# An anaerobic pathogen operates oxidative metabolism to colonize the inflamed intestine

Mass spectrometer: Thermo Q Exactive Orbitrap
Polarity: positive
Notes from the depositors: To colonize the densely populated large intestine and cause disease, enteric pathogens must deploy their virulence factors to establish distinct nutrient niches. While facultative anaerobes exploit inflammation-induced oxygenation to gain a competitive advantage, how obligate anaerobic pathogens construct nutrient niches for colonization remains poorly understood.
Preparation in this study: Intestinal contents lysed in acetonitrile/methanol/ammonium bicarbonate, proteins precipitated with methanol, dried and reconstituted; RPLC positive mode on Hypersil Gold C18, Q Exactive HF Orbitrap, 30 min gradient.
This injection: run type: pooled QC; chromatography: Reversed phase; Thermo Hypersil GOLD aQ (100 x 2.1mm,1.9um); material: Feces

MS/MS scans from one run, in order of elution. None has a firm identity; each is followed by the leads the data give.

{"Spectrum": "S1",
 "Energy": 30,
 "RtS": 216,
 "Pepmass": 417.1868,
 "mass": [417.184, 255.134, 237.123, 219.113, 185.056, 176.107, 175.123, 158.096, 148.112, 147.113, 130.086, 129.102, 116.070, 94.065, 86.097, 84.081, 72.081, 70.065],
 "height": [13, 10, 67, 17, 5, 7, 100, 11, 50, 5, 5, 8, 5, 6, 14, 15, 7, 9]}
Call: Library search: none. No formula scored well. Mass differences fit C6H10O5 to 255.134, C6H12O6 to 237.123. Low-mass fragments fit 158.096 C11H12N+, 148.112 C10H14N+, 147.113 C6H15N2O2+, 130.086 C6H12NO2+, 129.102 C6H13N2O+, 94.065 C6H8N+, 86.097 C5H12N+, 84.081 C5H10N+, 72.081 C4H10N+, 70.065 C4H8N+.

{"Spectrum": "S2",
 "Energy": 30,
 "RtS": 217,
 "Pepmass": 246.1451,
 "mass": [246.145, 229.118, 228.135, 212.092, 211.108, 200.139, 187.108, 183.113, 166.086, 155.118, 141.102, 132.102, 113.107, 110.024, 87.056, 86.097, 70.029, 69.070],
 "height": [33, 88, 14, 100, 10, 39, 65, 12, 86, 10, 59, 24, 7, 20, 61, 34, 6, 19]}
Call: Ion formula C10H20N3O4+; adduct and structure open. Class: Carboxylic acids and derivatives.
Fragment ions: 69.070: C5H9+ | 70.029: C3H4NO+ | 86.097: C5H12N+ | 87.056: C3H7N2O+ | 110.024: C5H4NO2+ | 113.107: C6H13N2+ | 132.102: C6H14NO2+ | 141.102: C7H13N2O+ | 155.118: C8H15N2O+ | 166.086: C9H12NO2+ | 183.113: C9H15N2O2+ | 187.108: C8H15N2O3+ | 200.139: C9H18N3O2+ | 211.108: C10H15N2O3+ | 228.135: C10H18N3O3+ | 229.118: C10H17N2O4+ | 246.145: precursor

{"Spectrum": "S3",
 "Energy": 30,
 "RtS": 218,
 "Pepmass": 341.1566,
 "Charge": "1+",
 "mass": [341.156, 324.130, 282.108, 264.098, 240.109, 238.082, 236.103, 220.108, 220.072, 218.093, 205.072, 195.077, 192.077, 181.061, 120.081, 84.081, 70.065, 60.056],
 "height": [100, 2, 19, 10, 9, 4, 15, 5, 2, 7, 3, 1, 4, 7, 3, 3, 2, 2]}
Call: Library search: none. No formula scored well. Low-mass fragments fit 120.081 C8H10N+, 84.081 C5H10N+, 70.065 C4H8N+.

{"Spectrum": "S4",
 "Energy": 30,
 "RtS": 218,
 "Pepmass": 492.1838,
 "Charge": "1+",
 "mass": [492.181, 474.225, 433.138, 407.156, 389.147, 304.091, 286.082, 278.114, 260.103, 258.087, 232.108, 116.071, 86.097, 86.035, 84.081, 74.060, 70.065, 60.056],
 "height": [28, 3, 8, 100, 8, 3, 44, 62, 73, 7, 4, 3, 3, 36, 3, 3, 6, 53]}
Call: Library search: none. No formula scored well. Low-mass fragments fit 70.065 C4H8N+.

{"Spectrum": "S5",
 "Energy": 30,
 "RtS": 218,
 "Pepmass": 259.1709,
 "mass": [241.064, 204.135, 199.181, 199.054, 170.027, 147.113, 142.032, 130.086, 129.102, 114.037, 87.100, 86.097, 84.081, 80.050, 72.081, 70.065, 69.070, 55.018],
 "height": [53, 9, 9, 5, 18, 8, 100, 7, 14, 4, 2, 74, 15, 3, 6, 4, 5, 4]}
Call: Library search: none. No formula scored well.

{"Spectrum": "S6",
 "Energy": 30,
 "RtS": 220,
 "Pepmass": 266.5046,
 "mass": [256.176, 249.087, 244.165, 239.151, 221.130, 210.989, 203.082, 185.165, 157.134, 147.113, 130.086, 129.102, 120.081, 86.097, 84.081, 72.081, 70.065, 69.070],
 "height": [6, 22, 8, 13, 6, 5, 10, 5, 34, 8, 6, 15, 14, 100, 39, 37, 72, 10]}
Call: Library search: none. No formula scored well.

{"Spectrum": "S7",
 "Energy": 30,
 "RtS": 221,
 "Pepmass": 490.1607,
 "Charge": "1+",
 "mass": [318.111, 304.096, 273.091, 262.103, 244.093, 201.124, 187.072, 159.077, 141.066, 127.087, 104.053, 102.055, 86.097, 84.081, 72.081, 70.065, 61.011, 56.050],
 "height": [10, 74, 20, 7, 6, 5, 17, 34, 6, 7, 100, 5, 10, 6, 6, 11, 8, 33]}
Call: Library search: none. No formula scored well. Low-mass fragments fit 159.077 C6H11N2O3+, 141.066 C6H9N2O2+, 127.087 C6H11N2O+, 86.097 C5H12N+, 84.081 C5H10N+, 72.081 C4H10N+, 70.065 C4H8N+, 56.050 C3H6N+.

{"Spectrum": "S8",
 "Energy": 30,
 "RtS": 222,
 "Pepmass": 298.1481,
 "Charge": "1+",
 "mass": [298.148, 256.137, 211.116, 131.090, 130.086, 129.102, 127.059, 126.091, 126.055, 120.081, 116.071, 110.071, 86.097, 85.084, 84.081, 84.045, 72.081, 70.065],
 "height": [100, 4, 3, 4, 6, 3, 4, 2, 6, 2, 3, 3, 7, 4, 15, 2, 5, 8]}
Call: Likely formula C14H20N2O5 ([M+H]+, ion C14H21N2O5+). The selected precursor is its M+1 isotope peak.

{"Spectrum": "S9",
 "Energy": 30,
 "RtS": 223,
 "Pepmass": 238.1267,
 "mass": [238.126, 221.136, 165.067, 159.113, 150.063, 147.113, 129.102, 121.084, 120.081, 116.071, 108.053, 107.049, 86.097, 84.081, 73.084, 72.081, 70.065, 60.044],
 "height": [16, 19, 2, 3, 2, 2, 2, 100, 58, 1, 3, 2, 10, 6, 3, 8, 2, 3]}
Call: Ion formula C12H17N2O3+; adduct and structure open. The selected precursor is its M+1 isotope peak.

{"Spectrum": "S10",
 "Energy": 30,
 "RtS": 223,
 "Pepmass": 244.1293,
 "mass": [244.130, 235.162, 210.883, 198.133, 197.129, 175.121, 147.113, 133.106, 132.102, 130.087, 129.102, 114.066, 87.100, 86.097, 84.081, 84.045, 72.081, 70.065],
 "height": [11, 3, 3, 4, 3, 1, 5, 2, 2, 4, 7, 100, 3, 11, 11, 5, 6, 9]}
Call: Tentative composition C10H18N3O4+. This spectrum alone may not be enough to confirm it.
Fragment ions: 70.065: C4H8N+ | 72.081: C4H10N+ | 84.045: C4H6NO+ | 84.081: C5H10N+ | 86.097: C5H12N+ | 114.066: C4H8N3O+ | 129.102: C6H13N2O+ | 130.087: C6H12NO2+ | 147.113: C6H15N2O2+ | 244.130: precursor

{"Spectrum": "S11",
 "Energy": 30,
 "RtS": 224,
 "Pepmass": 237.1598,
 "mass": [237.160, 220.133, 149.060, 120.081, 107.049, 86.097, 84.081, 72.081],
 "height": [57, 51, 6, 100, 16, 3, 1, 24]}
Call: [M+H]+ of C13H20N2O2; best candidate, uncertain: N-(4-aminobutyl)-3-(4-hydroxyphenyl)propanimidic acid, NCCCCNC(=O)CCc1ccc(O)cc1. The spectrum may be mixed.
Possible structures for C13H20N2O2 [M+H]+ (probability): 0.64 N-(4-aminobutyl)-3-(4-hydroxyphenyl)propanimidic acid, NCCCCNC(=O)CCc1ccc(O)cc1 | 0.03 N-(4-aminobutyl)-3-(2-hydroxyphenyl)propanamide, NCCCCNC(=O)CCc1ccccc1O | 0.33 none of these
Fragment ions: 72.081: C4H10N+ | 107.049: C7H7O+ | 120.081: C8H10N+ | 149.060: C9H9O2+ | 220.133: C13H18NO2+ | 237.160: precursor

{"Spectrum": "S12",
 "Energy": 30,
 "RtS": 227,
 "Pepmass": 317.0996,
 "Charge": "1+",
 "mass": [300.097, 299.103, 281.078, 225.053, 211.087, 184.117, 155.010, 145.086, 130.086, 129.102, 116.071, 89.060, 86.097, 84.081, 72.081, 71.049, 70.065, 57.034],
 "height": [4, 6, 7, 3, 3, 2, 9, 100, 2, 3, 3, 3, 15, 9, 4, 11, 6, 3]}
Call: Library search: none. No formula scored well. Low-mass fragments fit 145.086 C7H13O3+, 86.097 C5H12N+, 84.081 C5H10N+, 71.049 C4H7O+, 70.065 C4H8N+.

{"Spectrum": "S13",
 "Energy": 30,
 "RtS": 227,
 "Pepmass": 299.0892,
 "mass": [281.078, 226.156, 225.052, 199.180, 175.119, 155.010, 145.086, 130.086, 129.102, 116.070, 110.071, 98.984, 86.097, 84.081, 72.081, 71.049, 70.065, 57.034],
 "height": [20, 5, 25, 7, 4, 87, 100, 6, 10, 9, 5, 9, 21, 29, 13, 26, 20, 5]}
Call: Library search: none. No formula scored well. Mass differences fit H2O to 281.078. Low-mass fragments fit 145.086 C7H13O3+, 130.086 C6H12NO2+, 129.102 C6H13N2O+, 116.070 C5H10NO2+, 110.071 C5H8N3+, 86.097 C5H12N+, 84.081 C5H10N+, 72.081 C4H10N+, 71.049 C4H7O+, 70.065 C4H8N+, 57.034 C3H5O+.

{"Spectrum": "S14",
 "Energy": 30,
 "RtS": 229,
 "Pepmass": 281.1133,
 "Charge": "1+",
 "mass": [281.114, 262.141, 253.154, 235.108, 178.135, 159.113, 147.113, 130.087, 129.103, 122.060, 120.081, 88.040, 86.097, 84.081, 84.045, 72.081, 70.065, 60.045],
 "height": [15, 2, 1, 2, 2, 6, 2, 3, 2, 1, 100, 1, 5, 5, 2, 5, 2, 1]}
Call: [M+H]+ of C13H16N2O5; a weak lead is H-phe-asp-oh, NC(Cc1ccccc1)C(=O)NC(CC(=O)O)C(=O)O or something close to it. Class: Carboxylic acids and derivatives.
Possible structures for C13H16N2O5 [M+H]+ (probability): 0.66 H-phe-asp-oh, NC(Cc1ccccc1)C(=O)NC(CC(=O)O)C(=O)O | 0.34 none of these
Fragment ions: 72.081: C4H10N+ | 84.081: C5H10N+ | 86.097: C5H12N+ | 120.081: C8H10N+ | 281.114: precursor

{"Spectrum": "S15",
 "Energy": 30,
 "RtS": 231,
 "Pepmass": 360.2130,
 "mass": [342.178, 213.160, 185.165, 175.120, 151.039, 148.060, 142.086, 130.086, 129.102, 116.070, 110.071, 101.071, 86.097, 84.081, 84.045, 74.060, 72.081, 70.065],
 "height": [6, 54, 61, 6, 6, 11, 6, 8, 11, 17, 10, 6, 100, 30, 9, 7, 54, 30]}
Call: [M+H]+ of C16H29N3O6; a weak lead is Leu-Val-Glu, CC(C)CC(N)C(=O)NC(C(=O)NC(CCC(=O)O)C(=O)O)C(C)C or something close to it.
Possible structures for C16H29N3O6 [M+H]+ (probability): 0.06 Val-Ile-Glu, CCC(C)C(NC(=O)C(N)C(C)C)C(=O)NC(CCC(=O)O)C(=O)O | 0.04 Leu-Val-Glu, CC(C)CC(N)C(=O)NC(C(=O)NC(CCC(=O)O)C(=O)O)C(C)C | 0.04 Ile-Val-Glu, CCC(C)C(N)C(=O)NC(C(=O)NC(CCC(=O)O)C(=O)O)C(C)C | 0.86 none of these
Fragment ions: 70.065: C4H8N+ | 72.081: C4H10N+ | 74.060: C3H8NO+ | 84.045: C4H6NO+ | 84.081: C5H10N+ | 86.097: C5H12N+ | 101.071: C4H9N2O+ | 110.071: C5H8N3+ | 116.070: C5H10NO2+ | 129.102: C6H13N2O+ | 130.086: C6H12NO2+ | 142.086: C7H12NO2+ | 148.060: C5H10NO4+ | 151.039: C8H7O3+ | 185.165: C10H21N2O+ | 213.160: C11H21N2O2+

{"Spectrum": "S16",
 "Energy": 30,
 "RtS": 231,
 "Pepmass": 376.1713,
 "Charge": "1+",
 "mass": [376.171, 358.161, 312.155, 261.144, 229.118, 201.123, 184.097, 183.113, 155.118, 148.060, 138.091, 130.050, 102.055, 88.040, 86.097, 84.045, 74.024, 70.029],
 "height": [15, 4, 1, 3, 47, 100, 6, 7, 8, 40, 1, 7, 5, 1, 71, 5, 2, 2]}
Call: [M+H]+ of C15H25N3O8; a weak lead is Asp-Leu-Glu, CC(C)CC(NC(=O)C(N)CC(=O)O)C(=O)NC(CCC(=O)O)C(=O)O or something close to it.
Possible structures for C15H25N3O8 [M+H]+ (probability): 0.11 Asp-Ile-Glu, CCC(C)C(NC(=O)C(N)CC(=O)O)C(=O)NC(CCC(=O)O)C(=O)O | 0.09 Asp-Leu-Glu, CC(C)CC(NC(=O)C(N)CC(=O)O)C(=O)NC(CCC(=O)O)C(=O)O | 0.04 CC(C)CC(NC(=O)CC(N)C(=O)O)C(=O)NC(CCC(=O)O)C(=O)O (in silico) | 0.76 none of these
Fragment ions: 84.045: C4H6NO+ | 86.097: C5H12N+ | 102.055: C4H8NO2+ | 130.050: C5H8NO3+ | 148.060: C5H10NO4+ | 155.118: C8H15N2O+ | 183.113: C9H15N2O2+ | 184.097: C9H14NO3+ | 201.123: C9H17N2O3+ | 229.118: C10H17N2O4+ | 358.161: C15H24N3O7+ | 376.171: precursor

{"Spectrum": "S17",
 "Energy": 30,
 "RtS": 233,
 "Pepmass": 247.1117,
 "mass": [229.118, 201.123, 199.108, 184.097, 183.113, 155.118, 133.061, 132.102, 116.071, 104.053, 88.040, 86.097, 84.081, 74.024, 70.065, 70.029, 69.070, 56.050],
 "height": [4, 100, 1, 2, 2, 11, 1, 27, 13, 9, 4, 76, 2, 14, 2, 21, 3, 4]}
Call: Tentative composition C10H19N2O3S+. Class: Carboxylic acids and derivatives. The spectrum may be mixed.
Possible structures for C10H18N2O3S [M+H]+ (probability): 0.24 Prolyl-Methionine, CSCCC(NC(=O)C1CCCN1)C(=O)O | 0.76 none of these
Fragment ions: 70.029: C3H4NO+ | 74.024: C2H4NO2+ | 86.097: C5H12N+ | 104.053: C4H10NS+ | 116.071: C5H10NO2+ | 132.102: C6H14NO2+ | 155.118: C8H15N2O+ | 201.123: C9H17N2O3+

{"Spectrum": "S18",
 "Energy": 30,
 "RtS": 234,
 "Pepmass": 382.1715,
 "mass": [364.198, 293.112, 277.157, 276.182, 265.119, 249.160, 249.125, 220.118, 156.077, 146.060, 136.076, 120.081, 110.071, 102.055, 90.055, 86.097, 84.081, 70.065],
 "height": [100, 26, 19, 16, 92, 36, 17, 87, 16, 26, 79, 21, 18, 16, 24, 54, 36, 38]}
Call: Likely formula C15H27NO10 ([M+H]+, ion C15H28NO10+). A better scan would help confirm this.
Fragment ions: 70.065: C4H8N+ | 84.081: C5H10N+ | 86.097: C5H12N+ | 90.055: C3H8NO2+ | 102.055: C4H8NO2+ | 120.081: C8H10N+ | 136.076: C8H10NO+ | 146.060: C9H8NO+ | 220.118: C9H18NO5+ | 276.182: C13H26NO5+

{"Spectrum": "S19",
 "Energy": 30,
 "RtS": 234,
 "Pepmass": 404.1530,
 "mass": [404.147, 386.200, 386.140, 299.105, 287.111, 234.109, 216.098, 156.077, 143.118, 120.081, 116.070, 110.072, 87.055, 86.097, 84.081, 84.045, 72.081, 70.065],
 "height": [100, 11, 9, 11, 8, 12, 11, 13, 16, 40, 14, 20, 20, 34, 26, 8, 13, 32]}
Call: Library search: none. No formula scored well. Low-mass fragments fit 156.077 C6H10N3O2+, 143.118 C7H15N2O+, 120.081 C8H10N+, 116.070 C5H10NO2+, 110.072 C5H8N3+, 87.055 C3H7N2O+, 86.097 C5H12N+, 84.081 C5H10N+, 84.045 C4H6NO+, 72.081 C4H10N+, 70.065 C4H8N+. The spectrum may be mixed.

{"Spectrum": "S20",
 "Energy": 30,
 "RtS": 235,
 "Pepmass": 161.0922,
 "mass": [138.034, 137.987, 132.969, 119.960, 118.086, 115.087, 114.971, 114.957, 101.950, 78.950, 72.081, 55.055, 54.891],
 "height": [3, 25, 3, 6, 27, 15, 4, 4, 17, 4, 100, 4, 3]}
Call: Tentative composition C6H13N2O3+. This spectrum alone may not be enough to confirm it.
Possible structures for C6H12N2O3 [M+H]+ (probability): 0.57 N-carbamoyl-valine, CC(C)C(NC(N)=O)C(=O)O | 0.43 none of these
Fragment ions: 55.055: C4H7+ | 72.081: C4H10N+ | 115.087: C5H11N2O+ | 118.086: C5H12NO2+

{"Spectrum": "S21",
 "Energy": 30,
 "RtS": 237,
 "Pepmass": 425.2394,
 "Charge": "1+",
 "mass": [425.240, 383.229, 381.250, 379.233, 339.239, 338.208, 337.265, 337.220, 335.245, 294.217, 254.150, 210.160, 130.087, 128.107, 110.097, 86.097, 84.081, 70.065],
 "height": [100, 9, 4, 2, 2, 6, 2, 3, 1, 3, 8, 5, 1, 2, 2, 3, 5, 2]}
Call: Likely formula C20H32N4O6 ([M+H]+, ion C20H33N4O6+). Class: Carboxylic acids and derivatives.
Fragment ions: 70.065: C4H8N+ | 84.081: C5H10N+ | 86.097: C5H12N+ | 110.097: C7H12N+ | 128.107: C7H14NO+ | 130.087: C6H12NO2+ | 210.160: C11H20N3O+ | 254.150: C12H20N3O3+ | 294.217: C16H28N3O2+ | 335.245: C18H31N4O2+ | 338.208: C17H28N3O4+ | 339.239: C17H31N4O3+ | 379.233: C19H31N4O4+ | 381.250: C19H33N4O4+ | 383.229: C18H31N4O5+ | 425.240: precursor

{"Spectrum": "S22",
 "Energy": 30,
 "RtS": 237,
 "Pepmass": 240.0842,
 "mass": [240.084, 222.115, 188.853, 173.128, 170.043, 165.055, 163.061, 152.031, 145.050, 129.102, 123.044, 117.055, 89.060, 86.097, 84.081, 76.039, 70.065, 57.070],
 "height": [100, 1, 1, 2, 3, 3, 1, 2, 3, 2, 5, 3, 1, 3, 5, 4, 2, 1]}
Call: [M+Na]+ of C9H15NO5; probably 2-(butanoylamino)pentanedioic acid, CCCC(=O)NC(CCC(=O)O)C(=O)O or a near isomer. Class: Carboxylic acids and derivatives.
Possible structures for C9H15NO5 [M+Na]+ (probability): 0.33 2-(butanoylamino)pentanedioic acid, CCCC(=O)NC(CCC(=O)O)C(=O)O | 0.67 none of these
Fragment ions: 57.070: C4H9+ | 70.065: C4H8N+ | 76.039: C2H6NO2+ | 84.081: C5H10N+ | 86.097: C5H12N+ | 89.060: C4H9O2+ | 117.055: C5H9O3+ | 123.044: C7H7O2+ | 145.050: C6H9O4+ | 163.061: C6H11O5+ | 165.055: C9H9O3+ | 170.043: C5H9NNaO4+ | 240.084: precursor

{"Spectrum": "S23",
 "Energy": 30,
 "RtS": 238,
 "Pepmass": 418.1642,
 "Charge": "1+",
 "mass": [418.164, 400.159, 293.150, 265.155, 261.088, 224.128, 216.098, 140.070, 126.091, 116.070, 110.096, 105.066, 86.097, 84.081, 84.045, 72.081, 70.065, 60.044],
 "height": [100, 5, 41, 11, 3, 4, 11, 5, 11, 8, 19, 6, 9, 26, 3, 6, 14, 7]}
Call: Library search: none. Candidate ion formulas, none certain: C17H28N3O7S+ (88% of fragment height). Low-mass fragments fit 140.070 C7H10NO2+, 126.091 C7H12NO+, 116.070 C5H10NO2+, 110.096 C7H12N+, 105.066 C3H9N2O2+, 86.097 C5H12N+, 84.081 C5H10N+, 84.045 C4H6NO+, 72.081 C4H10N+, 70.065 C4H8N+, 60.044 C2H6NO+.

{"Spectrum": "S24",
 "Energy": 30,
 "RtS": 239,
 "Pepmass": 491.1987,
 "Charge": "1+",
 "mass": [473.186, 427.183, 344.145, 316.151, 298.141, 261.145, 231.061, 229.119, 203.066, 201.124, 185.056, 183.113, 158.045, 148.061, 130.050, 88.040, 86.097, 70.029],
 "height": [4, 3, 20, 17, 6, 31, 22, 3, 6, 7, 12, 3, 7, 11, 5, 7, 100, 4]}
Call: Likely formula C19H30N4O11 ([M+H]+, ion C19H31N4O11+).
Possible structures for C19H30N4O11 [M+H]+ (probability): 0.07 CC(C)CC(NC(=O)C(CC(=O)O)NC(=O)C(N)CC(=O)O)C(=O)NC(CCC(=O)O)C(=O)O (in silico) | 0.03 Asp-Leu-Glu-Asp, CC(C)CC(NC(=O)C(N)CC(=O)O)C(=O)NC(CCC(=O)O)C(=O)NC(CC(=O)O)C(=O)O | 0.90 none of these
Fragment ions: 86.097: C5H12N+ | 88.040: C3H6NO2+ | 130.050: C5H8NO3+ | 148.061: C5H10NO4+ | 158.045: C6H8NO4+ | 185.056: C7H9N2O4+ | 201.124: C9H17N2O3+ | 203.066: C7H11N2O5+ | 231.061: C8H11N2O6+ | 261.145: C11H21N2O5+ | 298.141: C13H20N3O5+ | 316.151: C13H22N3O6+ | 344.145: C14H22N3O7+

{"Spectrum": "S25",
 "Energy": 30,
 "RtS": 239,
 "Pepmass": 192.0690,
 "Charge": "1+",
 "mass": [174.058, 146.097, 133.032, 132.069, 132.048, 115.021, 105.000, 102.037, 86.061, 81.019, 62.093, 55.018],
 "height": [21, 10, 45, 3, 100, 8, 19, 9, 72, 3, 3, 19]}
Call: [M+H]+ of C7H13NO3S, probably 3-(2-acetamidoethylsulfanyl)propanoic acid, CC(=O)NCCSCCC(=O)O. Class: Carboxylic acids and derivatives.
Possible structures for C7H13NO3S [M+H]+ (probability): 0.72 3-(2-acetamidoethylsulfanyl)propanoic acid, CC(=O)NCCSCCC(=O)O | 0.28 none of these
Fragment ions: 55.018: C3H3O+ | 86.061: C4H8NO+ | 102.037: C4H8NS+ | 105.000: C3H5O2S+ | 115.021: C5H7OS+ | 132.048: C5H10NOS+ | 133.032: C5H9O2S+ | 174.058: C7H12NO2S+
